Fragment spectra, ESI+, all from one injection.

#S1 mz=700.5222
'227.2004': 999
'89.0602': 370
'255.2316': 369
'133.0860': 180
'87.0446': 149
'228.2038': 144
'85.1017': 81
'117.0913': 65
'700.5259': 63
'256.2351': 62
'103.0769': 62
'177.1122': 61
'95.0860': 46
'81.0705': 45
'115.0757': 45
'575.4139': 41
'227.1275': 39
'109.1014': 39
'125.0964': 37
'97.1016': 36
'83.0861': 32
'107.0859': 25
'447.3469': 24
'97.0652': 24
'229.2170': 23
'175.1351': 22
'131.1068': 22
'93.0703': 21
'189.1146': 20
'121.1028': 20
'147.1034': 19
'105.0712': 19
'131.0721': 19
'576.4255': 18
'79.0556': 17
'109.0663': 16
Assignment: Fragments with one fitting formula: 133.0860 C6H13O3+, 117.0913 C6H13O2+, 89.0602 C4H9O2+, 87.0446 C4H7O2+, 85.1017 C6H13+. It comes off at 5.8 min.

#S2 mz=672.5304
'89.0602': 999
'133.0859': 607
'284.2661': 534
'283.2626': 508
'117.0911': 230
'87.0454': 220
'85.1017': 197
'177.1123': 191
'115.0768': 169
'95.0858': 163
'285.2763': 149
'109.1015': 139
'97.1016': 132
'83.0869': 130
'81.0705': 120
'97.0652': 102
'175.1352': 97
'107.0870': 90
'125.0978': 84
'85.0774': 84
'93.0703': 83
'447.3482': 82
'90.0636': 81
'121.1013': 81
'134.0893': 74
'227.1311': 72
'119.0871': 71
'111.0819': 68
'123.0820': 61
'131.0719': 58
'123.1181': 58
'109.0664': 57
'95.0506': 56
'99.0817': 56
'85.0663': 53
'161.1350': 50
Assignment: Fragments with one fitting formula: 133.0859 C6H13O3+, 121.1013 C9H13+, 117.0911 C6H13O2+, 109.1015 C8H13+, 97.1016 C7H13+, 97.0652 C6H9O+, 95.0858 C7H11+, 93.0703 C7H9+, 89.0602 C4H9O2+, 85.1017 C6H13+, 81.0705 C6H9+. It comes off at 5.8 min.

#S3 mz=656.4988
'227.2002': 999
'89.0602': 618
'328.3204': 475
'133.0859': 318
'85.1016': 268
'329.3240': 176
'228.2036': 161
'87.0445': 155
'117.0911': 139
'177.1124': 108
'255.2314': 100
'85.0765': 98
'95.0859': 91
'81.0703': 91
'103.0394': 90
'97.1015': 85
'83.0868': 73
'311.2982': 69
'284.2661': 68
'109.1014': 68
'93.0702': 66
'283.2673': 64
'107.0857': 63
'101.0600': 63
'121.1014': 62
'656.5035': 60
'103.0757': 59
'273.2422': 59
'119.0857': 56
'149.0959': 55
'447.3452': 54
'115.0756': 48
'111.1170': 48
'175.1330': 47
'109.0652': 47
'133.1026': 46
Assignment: Fragments with one fitting formula: 149.0959 C10H13O+, 133.0859 C6H13O3+, 121.1014 C9H13+, 119.0857 C9H11+, 117.0911 C6H13O2+, 109.1014 C8H13+, 107.0857 C8H11+, 103.0757 C5H11O2+, 103.0394 C4H7O3+, 101.0600 C5H9O2+, 97.1015 C7H13+, 95.0859 C7H11+, 93.0702 C7H9+, 89.0602 C4H9O2+, 87.0445 C4H7O2+, 85.1016 C6H13+, 85.0765 C4H9N2+, 81.0703 C6H9+. It comes off at 5.8 min.

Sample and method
Study organism: Bike
Acquired on: Q Exactive
Study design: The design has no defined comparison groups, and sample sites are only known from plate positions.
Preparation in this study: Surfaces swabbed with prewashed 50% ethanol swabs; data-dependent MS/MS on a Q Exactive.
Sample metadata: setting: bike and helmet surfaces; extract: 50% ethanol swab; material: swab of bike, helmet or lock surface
Dataset: Wide MS Course Human Habitat Group 1
MassIVE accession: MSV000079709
